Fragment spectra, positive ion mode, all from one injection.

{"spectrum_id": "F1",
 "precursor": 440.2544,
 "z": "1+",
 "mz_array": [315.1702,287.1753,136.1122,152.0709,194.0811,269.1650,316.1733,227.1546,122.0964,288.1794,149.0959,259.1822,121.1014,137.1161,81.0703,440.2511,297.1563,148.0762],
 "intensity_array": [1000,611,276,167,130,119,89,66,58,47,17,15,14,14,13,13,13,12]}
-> Candidate ion formulas, none certain: C25H34N3O4+ (83% of fragment height). The first would be C25H33N3O4 as [M+H]+. Assuming C25H34N3O4+: main product ions: 315.1702 C18H23N2O3+, 287.1753 C17H23N2O2+, 269.1650 C17H21N2O+, 227.1546 C15H19N2+, 194.0811 C10H12NO3+, 152.0709 C8H10NO2+, 136.1122 C9H14N+, 122.0964 C8H12N+. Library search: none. Observed at 5.1 min.

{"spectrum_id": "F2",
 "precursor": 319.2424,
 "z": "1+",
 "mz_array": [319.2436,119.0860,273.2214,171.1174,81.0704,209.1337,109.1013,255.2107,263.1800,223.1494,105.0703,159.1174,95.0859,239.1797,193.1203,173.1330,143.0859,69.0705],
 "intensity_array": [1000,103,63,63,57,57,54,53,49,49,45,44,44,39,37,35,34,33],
 "label": ["C24H31+ precursor","C9H11+","","C13H15+","C6H9+","C16H17+","C8H13+","C19H27+ (C5H4 lost)","C20H23+ (C4H8 lost)","C17H19+ (C7H12 lost)","C8H9+","C12H15+","C7H11+","C18H23+ (C6H8 lost)","","C13H17+","C11H11+","C5H9+"]}
-> Composition C24H31+; not identified further. This scan alone may not settle the call. Observed at 5.4 min.

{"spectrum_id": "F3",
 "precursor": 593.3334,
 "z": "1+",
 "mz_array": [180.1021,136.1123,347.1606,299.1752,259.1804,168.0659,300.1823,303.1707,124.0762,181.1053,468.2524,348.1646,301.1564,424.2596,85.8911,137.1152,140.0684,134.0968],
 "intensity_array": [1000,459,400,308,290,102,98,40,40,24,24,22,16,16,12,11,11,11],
 "label": ["C10H14NO2+","C9H14N+","C18H23N2O5+","C18H23N2O2+","C16H23N2O+","C8H10NO3+","C15H26NO5+","C17H23N2O3+","","","","","","","","","",""]}
-> Tentatively Urobilinogen, CCC1=C(C)C(Cc2[nH]c(Cc3[nH]c(CC4NC(=O)C(C)=C4CC)c(C)c3CCC(=O)O)c(CCC(=O)O)c2C)NC1=O (C33H44N4O6, [M+H]+). Likely class: Tetrapyrroles and derivatives. Observed at 5.0 min.
Possible structures for C33H44N4O6 [M+H]+ (probability): 61% Urobilinogen, CCC1=C(C)C(Cc2[nH]c(Cc3[nH]c(CC4NC(=O)C(C)=C4CC)c(C)c3CCC(=O)O)c(CCC(=O)O)c2C)NC1=O | 8% CCC1=C(C)C(Cc2[nH]c(Cc3[nH]c(CC4NC(=O)C(CC)=C4C)c(C)c3CCC(=O)O)c(CCC(=O)O)c2C)NC1=O | 31% something else

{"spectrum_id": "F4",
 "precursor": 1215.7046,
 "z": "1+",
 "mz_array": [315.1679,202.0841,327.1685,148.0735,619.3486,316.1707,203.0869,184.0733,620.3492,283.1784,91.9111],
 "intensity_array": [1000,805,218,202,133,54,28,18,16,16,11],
 "label": ["","","","C7H11NNaO+","","","","","","",""]}
-> Best ion formula, uncertain: C66H96N8NaO12+. Likely class: Tetrapyrroles and derivatives. Observed at 5.2 min.
Possible structures for C33H48N4O6 [2M+Na]+ (probability): 30% Stercobilinogen, CCC1C(=O)NC(Cc2[nH]c(Cc3[nH]c(CC4NC(=O)C(C)C4CC)c(C)c3CCC(=O)O)c(CCC(=O)O)c2C)C1C | 70% something else

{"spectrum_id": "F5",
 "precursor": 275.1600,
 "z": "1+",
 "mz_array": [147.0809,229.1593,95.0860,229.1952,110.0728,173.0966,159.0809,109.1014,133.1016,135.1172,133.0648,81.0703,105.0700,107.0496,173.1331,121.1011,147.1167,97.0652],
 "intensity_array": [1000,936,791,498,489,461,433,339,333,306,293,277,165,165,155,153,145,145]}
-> Small ions: 173.1331 C13H17+, 147.1167 C11H15+, 135.1172 C10H15+, 133.1016 C10H13+, 121.1011 C9H13+, 109.1014 C8H13+, 105.0700 C8H9+, 97.0652 C6H9O+, 95.0860 C7H11+, 81.0703 C6H9+. Formula: undetermined. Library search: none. Observed at 5.4 min.

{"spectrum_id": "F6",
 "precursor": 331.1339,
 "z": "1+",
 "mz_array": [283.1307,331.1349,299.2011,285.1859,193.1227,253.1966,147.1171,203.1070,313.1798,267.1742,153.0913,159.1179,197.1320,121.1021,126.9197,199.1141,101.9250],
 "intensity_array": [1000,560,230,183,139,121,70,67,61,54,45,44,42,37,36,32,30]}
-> Precursor loses CH4S to 283.1307. Small ions: 147.1171 C11H15+. Formula: undetermined. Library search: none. Observed at 5.3 min.

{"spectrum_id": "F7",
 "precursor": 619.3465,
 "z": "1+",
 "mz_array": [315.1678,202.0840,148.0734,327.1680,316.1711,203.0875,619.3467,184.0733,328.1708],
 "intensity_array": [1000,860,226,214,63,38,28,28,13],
 "label": ["","C10H13NNaO2+","C7H11NNaO+","","","","C33H48N4NaO6+ precursor","",""]}
-> [M+Na]+ of C33H48N4O6, probably Stercobilinogen, CCC1C(=O)NC(Cc2[nH]c(Cc3[nH]c(CC4NC(=O)C(C)C4CC)c(C)c3CCC(=O)O)c(CCC(=O)O)c2C)C1C. Observed at 5.1 min.
Possible structures for C33H48N4O6 [M+Na]+ (probability): 77% Stercobilinogen, CCC1C(=O)NC(Cc2[nH]c(Cc3[nH]c(CC4NC(=O)C(C)C4CC)c(C)c3CCC(=O)O)c(CCC(=O)O)c2C)C1C | 23% something else

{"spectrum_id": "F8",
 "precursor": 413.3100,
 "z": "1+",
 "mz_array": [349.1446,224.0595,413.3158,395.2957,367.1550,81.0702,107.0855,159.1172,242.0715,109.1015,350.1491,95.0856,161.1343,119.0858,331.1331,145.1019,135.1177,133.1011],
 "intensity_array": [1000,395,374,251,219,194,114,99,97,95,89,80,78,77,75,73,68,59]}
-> Small ions: 159.1172 C12H15+, 145.1019 C11H13+, 135.1177 C10H15+, 133.1011 C10H13+, 119.0858 C9H11+, 109.1015 C8H13+, 107.0855 C8H11+, 95.0856 C7H11+, 81.0702 C6H9+. Formula: undetermined. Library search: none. Observed at 5.2 min.

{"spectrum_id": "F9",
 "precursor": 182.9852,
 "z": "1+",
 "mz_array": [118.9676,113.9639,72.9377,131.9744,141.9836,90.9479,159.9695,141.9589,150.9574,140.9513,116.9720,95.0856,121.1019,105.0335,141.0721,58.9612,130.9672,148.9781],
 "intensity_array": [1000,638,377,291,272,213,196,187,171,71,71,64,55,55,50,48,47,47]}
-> Reads as inorganic or metal-containing ion. Observed at 5.4 min.

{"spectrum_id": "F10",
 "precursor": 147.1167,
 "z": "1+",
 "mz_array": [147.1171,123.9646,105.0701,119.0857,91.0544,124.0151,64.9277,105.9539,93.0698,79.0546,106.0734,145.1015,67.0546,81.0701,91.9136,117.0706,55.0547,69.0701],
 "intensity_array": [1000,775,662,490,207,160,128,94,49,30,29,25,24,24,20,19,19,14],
 "label": ["C11H15+ precursor","","C8H9+ (C3H6 lost)","C9H11+ (C2H4 lost)","C7H7+ (C4H8 lost)","","","","C7H9+ (C4H6 lost)","","","","","","","","",""]}
-> Best ion formula, uncertain: C11H15+. Observed at 5.1 min.

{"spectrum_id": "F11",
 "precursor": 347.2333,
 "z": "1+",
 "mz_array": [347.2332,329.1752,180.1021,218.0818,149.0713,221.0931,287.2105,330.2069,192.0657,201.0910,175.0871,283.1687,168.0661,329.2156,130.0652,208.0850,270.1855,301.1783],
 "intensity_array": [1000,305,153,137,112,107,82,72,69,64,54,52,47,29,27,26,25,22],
 "label": ["C20H31N2O3+ precursor","","C10H14NO2+","C12H12NO3+","C8H9N2O+","C11H13N2O3+","","C20H28NO3+ (NH3 lost)","C10H10NO3+","C13H13O2+","C10H11N2O+","C19H23O2+ (CH8N2O lost)","C8H10NO3+","","C9H8N+","","C18H24NO+ (C2H7NO2 lost)",""]}
-> Ion C20H31N2O3+, likely [M+H]+ of C20H30N2O3; structure open. Observed at 5.0 min.

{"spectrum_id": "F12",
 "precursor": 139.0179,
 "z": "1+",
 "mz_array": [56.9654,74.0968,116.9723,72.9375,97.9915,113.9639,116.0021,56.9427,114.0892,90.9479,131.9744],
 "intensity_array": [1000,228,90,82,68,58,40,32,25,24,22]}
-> Reads as inorganic or metal-containing ion. Observed at 5.0 min.

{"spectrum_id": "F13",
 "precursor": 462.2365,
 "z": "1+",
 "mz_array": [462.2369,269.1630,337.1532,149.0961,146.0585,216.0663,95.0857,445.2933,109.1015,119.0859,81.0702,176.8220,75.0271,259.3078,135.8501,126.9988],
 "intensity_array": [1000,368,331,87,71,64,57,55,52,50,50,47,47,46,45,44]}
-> Small ions: 119.0859 C9H11+, 109.1015 C8H13+, 95.0857 C7H11+, 81.0702 C6H9+. Candidate ion formulas, none certain: C25H33N3NaO4+ (74% of fragment height). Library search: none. Observed at 5.1 min.

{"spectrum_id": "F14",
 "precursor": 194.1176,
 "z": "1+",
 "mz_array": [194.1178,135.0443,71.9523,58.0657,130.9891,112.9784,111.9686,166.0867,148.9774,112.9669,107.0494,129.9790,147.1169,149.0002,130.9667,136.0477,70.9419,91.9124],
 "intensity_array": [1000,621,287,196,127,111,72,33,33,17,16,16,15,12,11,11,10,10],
 "label": ["C11H16NO2+ precursor","C8H7O2+ (C3H9N lost)","","C3H8N+","","","","C9H12NO2+ (C2H4 lost)","","","","","","","","","",""]}
-> Ion C11H16NO2+, likely [M]+ of C11H16NO2; structure open. Observed at 5.3 min.
Possible structures for C11H16NO2 [M]+ (probability): 48% (4-carboxyphenyl)methyl-trimethylazanium, C[N+](C)(C)Cc1ccc(C(=O)O)cc1 | 3% (3-carboxyphenyl)methyl-trimethylazanium, C[N+](C)(C)Cc1cccc(C(=O)O)c1 | 49% something else

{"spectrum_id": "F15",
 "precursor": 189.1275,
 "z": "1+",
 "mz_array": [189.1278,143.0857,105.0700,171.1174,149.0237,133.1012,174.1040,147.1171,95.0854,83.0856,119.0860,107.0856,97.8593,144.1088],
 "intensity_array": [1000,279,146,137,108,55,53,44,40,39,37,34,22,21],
 "label": ["C13H17O+ precursor","C11H11+ (C2H6O lost)","C8H9+ (C5H8O lost)","C13H15+ (H2O lost)","","C10H13+ (C3H4O lost)","C12H14O+•","C11H15+ (C2H2O lost)","C7H11+ (C6H6O lost)","C6H11+","C9H11+ (C4H6O lost)","C8H11+ (C5H6O lost)","",""]}
-> Composition C13H17O+; not identified further. This scan alone may not settle the call. Observed at 5.3 min.

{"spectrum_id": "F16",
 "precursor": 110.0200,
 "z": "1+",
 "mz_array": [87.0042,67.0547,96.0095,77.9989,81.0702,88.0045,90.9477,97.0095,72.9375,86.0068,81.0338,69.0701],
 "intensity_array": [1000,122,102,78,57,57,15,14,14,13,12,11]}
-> Formula: undetermined. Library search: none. Observed at 5.1 min.

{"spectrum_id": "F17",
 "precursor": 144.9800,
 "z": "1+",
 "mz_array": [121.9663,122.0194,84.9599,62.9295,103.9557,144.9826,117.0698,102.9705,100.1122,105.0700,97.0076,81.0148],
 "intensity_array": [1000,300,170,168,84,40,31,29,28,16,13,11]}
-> Reads as inorganic or metal-containing ion. Observed at 5.0 min.

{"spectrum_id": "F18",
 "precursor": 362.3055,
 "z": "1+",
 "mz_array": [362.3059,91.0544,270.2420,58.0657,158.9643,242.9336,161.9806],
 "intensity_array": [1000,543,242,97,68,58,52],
 "label": ["C23H40NO2+ precursor","C7H7+","C16H32NO2+ (C7H8 lost)","C3H8N+","","",""]}
-> [M]+ of C23H40NO2; probably C[N+](C)(CCCCCCCCCCCCCC(=O)O)Cc1ccccc1 or a near isomer. Observed at 5.0 min.
Possible structures for C23H40NO2 [M]+ (probability): 75% C[N+](C)(CCCCCCCCCCCCCC(=O)O)Cc1ccccc1 | 25% something else

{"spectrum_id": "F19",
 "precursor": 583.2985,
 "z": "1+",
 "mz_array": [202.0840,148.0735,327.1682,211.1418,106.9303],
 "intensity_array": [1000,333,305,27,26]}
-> Candidate ion formulas, none certain: C30H44N2NaO8+ (93% of fragment height). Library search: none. Observed at 5.2 min.

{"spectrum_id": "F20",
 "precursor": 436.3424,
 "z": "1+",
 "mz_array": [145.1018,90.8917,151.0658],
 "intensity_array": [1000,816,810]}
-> Composition C26H46NO4+; not identified further. Observed at 5.4 min.

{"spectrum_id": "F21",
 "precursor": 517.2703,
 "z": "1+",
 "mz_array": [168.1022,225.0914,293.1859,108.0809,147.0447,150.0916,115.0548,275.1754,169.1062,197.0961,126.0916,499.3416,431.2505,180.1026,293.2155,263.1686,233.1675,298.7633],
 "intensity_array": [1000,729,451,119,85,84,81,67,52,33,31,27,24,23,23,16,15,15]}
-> Small ions: 150.0916 C9H12NO+, 115.0548 C9H7+, 108.0809 C7H10N+. Candidate ion formulas, none certain: C31H37N2O5+ (83% of fragment height). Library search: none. Observed at 5.1 min.

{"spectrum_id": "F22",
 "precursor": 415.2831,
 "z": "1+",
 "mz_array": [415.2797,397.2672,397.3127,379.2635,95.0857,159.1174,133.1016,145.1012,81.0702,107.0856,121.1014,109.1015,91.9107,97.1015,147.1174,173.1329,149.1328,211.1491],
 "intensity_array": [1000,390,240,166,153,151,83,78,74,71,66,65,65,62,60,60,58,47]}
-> Precursor loses 2 H2O to 379.2635. Small ions: 173.1329 C13H17+, 159.1174 C12H15+, 149.1328 C11H17+, 147.1174 C11H15+, 145.1012 C11H13+, 133.1016 C10H13+, 121.1014 C9H13+, 109.1015 C8H13+, 107.0856 C8H11+, 97.1015 C7H13+, 95.0857 C7H11+, 81.0702 C6H9+. Formula: undetermined. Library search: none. Observed at 5.3 min.

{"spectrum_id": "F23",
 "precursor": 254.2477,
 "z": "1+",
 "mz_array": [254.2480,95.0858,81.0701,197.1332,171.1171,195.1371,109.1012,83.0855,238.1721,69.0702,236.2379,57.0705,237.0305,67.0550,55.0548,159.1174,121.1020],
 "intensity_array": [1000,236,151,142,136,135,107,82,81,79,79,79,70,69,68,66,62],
 "label": ["C16H32NO+ precursor","C7H11+","C6H9+","","","","C8H13+","C6H11+","","C5H9+","C16H30N+ (H2O lost)","C4H9+","","C5H7+","C4H7+","","C9H13+"]}
-> Ion C16H32NO+, likely [M+H]+ of C16H31NO; structure open. Observed at 5.2 min.

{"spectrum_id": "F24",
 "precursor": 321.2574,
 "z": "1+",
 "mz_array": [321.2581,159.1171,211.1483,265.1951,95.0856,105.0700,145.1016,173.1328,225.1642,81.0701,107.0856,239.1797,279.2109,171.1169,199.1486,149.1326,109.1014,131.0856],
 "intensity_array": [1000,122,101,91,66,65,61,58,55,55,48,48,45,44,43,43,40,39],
 "label": ["C24H33+ precursor","C12H15+","C16H19+","C20H25+ (C4H8 lost)","C7H11+","C8H9+","C11H13+","C13H17+","C17H21+ (C7H12 lost)","C6H9+","C8H11+","C18H23+ (C6H10 lost)","C21H27+ (C3H6 lost)","C13H15+","C15H19+","C11H17+","C8H13+","C10H11+"]}
-> Best ion formula, uncertain: C24H33+. This scan alone may not settle the call. Observed at 5.1 min.
Possible structures for C24H36O2 [M+H-2H2O]+ (probability): 26% CC12CCC(O)CC1=CC(O)C1C2CCC2(C)C(C3=CCCC3)CCC12 | 5% CC#CC(C)(O)C1CCC2C3CC=C4CC(O)CCC4(C)C3CCC21C | 5% CC12CCC(C3=CCCC3)CC1=CC(O)C1C2CCC2(C)C(O)CCC12 | 3% C=CCC1(O)CC2C3CC=C4CC(O)CCC4(C)C3CCC2(C)C1=CC | 61% something else

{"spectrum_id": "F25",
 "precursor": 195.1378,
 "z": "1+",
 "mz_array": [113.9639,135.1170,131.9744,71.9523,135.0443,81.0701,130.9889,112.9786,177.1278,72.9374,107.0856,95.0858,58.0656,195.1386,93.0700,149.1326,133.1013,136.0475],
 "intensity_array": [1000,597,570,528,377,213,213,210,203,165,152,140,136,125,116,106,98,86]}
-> Composition C12H19O2+; not identified further. This scan alone may not settle the call. Much of the strong signal is not assigned to this ion. Observed at 5.1 min.

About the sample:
Organism or sample type: Rattus norvegicus
Acquired on: Q Exactive
Preparation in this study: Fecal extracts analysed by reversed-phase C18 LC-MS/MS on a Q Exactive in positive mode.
Setting: chronic disruption of rhythms
Material: feces
Treatment: control diet
Dataset: ONR Primary - Rat - fecal
